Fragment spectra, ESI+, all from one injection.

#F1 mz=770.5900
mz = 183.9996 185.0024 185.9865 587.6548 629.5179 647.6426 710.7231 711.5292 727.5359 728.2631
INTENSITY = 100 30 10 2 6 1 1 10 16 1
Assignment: Best ion formula, uncertain: C44H83NO7P+. The selected precursor is its M+2 isotope peak. RT = 3151 s

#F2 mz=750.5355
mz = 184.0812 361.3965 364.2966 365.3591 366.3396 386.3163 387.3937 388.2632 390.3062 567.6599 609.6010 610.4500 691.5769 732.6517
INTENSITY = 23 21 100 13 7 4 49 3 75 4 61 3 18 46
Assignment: Composition C43H77NO7P+; not identified further. A better scan would help confirm this. RT = 3157 s

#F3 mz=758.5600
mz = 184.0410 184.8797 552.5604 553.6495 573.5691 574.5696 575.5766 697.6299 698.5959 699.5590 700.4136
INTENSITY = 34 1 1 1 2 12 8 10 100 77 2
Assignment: Best ion formula, uncertain: C42H81NO8P+. This ion alone may not settle the call. RT = 3196 s

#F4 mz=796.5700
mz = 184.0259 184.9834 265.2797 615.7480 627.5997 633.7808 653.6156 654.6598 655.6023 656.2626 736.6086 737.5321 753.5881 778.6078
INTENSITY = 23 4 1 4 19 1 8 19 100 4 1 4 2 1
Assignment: Best ion formula, uncertain: C45H81NO8P+. The selected precursor is its M+2 isotope peak. RT = 3287 s

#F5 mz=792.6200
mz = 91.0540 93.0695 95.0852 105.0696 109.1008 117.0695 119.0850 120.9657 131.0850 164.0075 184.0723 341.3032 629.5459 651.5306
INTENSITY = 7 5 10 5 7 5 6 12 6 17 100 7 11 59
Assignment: By mass alone: 131.0850 C10H11+, 119.0850 C9H11+, 109.1008 C8H13+, 95.0852 C7H11+, 93.0695 C7H9+, 91.0540 C7H7+. RT = 3377 s

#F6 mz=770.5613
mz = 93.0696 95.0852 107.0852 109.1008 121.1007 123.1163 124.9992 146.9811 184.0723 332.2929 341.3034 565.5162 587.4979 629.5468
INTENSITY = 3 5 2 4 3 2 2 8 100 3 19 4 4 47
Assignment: Mass differences fit C2H8NO4P to 629.5468. By mass alone: 95.0852 C7H11+. RT = 3397 s

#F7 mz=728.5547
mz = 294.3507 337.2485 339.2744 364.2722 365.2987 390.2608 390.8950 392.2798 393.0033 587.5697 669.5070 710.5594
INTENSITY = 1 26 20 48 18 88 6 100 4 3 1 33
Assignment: Composition C41H79NO7P+; not identified further. Likely class: Glycerophospholipids. A better scan would help confirm this. RT = 3418 s.
Fragment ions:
337.2485: C17H38O4P+
390.2608: C23H36NO4+
392.2798: C23H38NO4+

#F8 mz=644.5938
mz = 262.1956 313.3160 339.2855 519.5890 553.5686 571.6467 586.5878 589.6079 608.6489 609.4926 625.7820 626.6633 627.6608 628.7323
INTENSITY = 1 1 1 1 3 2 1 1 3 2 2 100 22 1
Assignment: Likely inorganic or metal-containing ion. RT = 3459 s

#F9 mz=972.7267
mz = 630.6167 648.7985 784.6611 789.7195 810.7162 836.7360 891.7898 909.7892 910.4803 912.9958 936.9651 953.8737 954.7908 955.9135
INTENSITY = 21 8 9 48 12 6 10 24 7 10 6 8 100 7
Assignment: Best ion formula, uncertain: C54H102NO13+. RT = 3467 s

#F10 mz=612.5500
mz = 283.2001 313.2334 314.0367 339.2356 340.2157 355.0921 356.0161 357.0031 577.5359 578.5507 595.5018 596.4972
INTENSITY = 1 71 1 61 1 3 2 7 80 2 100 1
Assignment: Best ion formula, uncertain: C37H74NO5+. A better scan would help confirm this. Much of the strong signal is not assigned to this ion. RT = 3510 s

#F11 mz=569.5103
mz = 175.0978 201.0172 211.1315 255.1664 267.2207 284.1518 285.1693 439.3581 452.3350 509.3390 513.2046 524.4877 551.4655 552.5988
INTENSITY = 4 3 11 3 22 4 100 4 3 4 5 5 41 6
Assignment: Best ion formula, uncertain: C35H69O5+. RT = 3511 s

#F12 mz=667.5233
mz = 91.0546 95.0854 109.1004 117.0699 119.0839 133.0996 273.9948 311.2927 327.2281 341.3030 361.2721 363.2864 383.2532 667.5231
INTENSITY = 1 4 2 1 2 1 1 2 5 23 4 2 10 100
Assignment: Best ion formula, uncertain: C41H72NaO5+. RT = 3537 s.
Fragment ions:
91.0546: C7H7+
95.0854: C7H11+
109.1004: C8H13+
117.0699: C9H9+
133.0996: C10H13+
311.2927: C20H39O2+
327.2281: C20H32NaO2+
341.3030: C21H41O3+
361.2721: C23H37O3+
383.2532: C23H36NaO3+
667.5231: C41H72NaO5+ precursor

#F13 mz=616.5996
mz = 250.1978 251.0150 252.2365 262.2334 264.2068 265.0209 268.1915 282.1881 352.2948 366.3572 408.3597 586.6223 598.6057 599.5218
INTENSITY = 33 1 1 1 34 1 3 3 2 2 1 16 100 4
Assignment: Composition C41H78NO2+; not identified further. A better scan would help confirm this. Much of the strong signal is not assigned to this ion. RT = 3653 s

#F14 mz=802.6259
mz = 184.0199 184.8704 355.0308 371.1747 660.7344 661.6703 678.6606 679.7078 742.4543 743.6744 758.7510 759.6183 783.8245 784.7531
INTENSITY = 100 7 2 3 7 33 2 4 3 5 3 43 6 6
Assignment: Best ion formula, uncertain: C45H89NO8P+. A better scan would help confirm this. RT = 3667 s

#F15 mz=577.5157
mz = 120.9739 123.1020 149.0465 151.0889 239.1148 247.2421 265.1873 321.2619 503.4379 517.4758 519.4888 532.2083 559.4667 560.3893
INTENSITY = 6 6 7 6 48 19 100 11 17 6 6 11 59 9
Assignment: Composition C37H69O4+; not identified further. A better scan would help confirm this. RT = 3669 s

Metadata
Organism or sample type: Mus musculus
Acquired on: LTQ Orbitrap Velos
Run details: material: lung; method: lipidomics LC-MS/MS positive mode, LTQ Orbitrap Velos; time: 4 days
Project: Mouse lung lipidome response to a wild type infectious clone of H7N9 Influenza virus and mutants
